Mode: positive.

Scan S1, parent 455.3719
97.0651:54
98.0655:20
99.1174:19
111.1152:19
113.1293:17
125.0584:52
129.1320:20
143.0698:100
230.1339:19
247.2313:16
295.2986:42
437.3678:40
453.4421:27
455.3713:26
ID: Best ion formula, uncertain: C27H51O5+. Class: Fatty Acyls. (p = 0.53). It comes off at 8.5 min.
Annotated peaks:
97.0651: C6H9O+
99.1174: C7H15+
125.0584: C7H9O2+
143.0698: C7H11O3+
295.2986: C20H39O+
455.3713: C27H51O5+ precursor

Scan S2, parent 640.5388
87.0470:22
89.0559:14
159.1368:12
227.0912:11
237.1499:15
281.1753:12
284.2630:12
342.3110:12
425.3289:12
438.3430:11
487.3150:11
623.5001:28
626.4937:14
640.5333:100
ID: Best ion formula, uncertain: C34H74NO9+. A better scan would help confirm this. It comes off at 8.3 min.

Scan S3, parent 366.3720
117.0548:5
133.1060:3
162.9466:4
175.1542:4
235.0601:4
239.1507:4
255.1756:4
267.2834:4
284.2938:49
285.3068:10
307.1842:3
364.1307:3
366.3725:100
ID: Best ion formula, uncertain: C24H48NO+. (p = 0.75). It comes off at 8.6 min.
Possible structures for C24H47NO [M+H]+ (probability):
13% N-cyclohexyloctadecanamide, CCCCCCCCCCCCCCCCCC(=O)NC1CCCCC1
87% not listed
Annotated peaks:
284.2938: C18H38NO+ (loss of C6H10)
366.3725: C24H48NO+ precursor

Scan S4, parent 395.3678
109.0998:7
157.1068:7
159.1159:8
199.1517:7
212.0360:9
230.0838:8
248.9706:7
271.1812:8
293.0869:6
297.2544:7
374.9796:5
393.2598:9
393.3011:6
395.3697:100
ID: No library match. No confident formula. It comes off at 9.0 min.

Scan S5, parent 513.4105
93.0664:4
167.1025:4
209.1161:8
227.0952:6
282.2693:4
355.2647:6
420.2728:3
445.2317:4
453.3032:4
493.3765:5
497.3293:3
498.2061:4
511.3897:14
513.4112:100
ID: Composition C28H58NaO6+; not identified further. Another ion of the same compound would help confirm this. It comes off at 8.4 min.

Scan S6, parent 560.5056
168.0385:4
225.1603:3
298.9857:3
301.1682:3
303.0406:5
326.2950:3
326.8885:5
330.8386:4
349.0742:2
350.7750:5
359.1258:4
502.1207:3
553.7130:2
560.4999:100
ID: Composition C34H67NNaO3+; not identified further. Another ion of the same compound would help confirm this. It comes off at 9.6 min.

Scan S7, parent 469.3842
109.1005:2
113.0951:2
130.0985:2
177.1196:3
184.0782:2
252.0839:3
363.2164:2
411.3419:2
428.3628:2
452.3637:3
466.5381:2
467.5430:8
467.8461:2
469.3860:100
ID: Best ion formula, uncertain: C26H54NaO5+. Another ion of the same compound would help confirm this. It comes off at 8.4 min.

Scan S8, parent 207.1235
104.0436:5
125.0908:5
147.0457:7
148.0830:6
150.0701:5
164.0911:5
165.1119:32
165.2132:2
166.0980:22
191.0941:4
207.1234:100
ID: Composition C10H15N4O+; not identified further. A better scan would help confirm this. It comes off at 9.0 min.

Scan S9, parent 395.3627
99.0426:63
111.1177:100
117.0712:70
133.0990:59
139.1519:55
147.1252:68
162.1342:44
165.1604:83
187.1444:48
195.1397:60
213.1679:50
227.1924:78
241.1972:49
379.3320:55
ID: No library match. No confident formula. Small ions: 147.1252 C5H15N4O+, 111.1177 C8H15+. It comes off at 9.0 min.

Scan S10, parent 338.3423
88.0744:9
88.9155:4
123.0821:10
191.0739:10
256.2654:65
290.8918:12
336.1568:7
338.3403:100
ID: Best ion formula, uncertain: C22H44NO+. A better scan would help confirm this. It comes off at 8.2 min.

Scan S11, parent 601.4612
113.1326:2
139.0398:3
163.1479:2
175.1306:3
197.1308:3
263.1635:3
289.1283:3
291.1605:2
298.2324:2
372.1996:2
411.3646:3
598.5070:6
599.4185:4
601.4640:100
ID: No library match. No confident formula. Small ions: 163.1479 C12H19+, 113.1326 C8H17+. It comes off at 8.3 min.

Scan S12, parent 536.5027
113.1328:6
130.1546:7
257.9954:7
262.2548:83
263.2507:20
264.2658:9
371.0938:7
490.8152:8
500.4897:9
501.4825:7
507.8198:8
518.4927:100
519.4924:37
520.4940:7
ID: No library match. No confident formula. Precursor loses H2O to 518.4927. Small ions: 113.1328 C8H17+. It comes off at 9.1 min.

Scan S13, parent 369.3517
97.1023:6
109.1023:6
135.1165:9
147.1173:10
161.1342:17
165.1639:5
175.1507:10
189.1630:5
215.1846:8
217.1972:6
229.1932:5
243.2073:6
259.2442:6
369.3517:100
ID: Composition C27H45+; not identified further. It comes off at 9.4 min.

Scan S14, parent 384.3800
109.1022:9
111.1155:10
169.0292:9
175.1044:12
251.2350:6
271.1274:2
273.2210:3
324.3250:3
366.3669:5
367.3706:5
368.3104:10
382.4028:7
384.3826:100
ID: Best ion formula, uncertain: C24H50NO2+. A better scan would help confirm this. It comes off at 8.8 min.

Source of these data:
Source: Homo sapiens
MS platform: maXis
Preparation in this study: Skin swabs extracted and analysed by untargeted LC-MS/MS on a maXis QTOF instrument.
This injection: clinical group: psoriasis; material: skin swab
Dataset: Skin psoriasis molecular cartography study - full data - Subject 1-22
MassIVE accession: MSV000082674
